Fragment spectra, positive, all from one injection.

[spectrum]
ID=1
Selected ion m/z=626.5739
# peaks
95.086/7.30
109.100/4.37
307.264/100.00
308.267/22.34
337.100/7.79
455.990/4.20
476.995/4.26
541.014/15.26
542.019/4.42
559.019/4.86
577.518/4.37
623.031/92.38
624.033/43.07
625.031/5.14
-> Best ion formula, uncertain: C38H76NO5+. Retention time: 570 s.

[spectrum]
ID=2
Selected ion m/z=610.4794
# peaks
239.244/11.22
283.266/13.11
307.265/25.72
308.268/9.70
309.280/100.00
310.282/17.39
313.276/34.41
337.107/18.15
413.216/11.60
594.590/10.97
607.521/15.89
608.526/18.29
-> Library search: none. Formula candidates: C32H69NO7P+ (58% of fragment height). Retention time: 593 s.

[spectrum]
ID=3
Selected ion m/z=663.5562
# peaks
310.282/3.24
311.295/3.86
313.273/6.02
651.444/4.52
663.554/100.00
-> Best ion formula, uncertain: C41H75O6+. Estimated probability 0.59. Retention time: 593 s.
Peak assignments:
  311.295: C20H39O2+
  313.273: C19H37O3+
  663.554: C41H75O6+ precursor

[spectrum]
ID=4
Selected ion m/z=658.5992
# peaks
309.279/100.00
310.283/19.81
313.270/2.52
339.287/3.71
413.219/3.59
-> Best ion formula, uncertain: C39H80NO6+. Estimated probability 0.59. Retention time: 604 s.
Ranked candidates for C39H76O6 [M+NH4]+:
  CCCCCCCCC=CCCCCCCCC(=O)OCCOCCOCCOCCOCCCCCCCCCCCCC (in silico) 15%
  something else 85%
Peak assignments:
  309.279: C20H37O2+

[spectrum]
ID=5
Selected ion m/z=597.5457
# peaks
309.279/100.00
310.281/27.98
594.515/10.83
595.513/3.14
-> Best ion formula, uncertain: C37H73O5+. Estimated probability 0.80. Retention time: 629 s.
Peak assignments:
  309.279: C20H37O2+

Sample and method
Acquired on: maXis
Sample metadata: run type: blank; method: C18 RP-UPLC maXis Impact positive mode
Keywords: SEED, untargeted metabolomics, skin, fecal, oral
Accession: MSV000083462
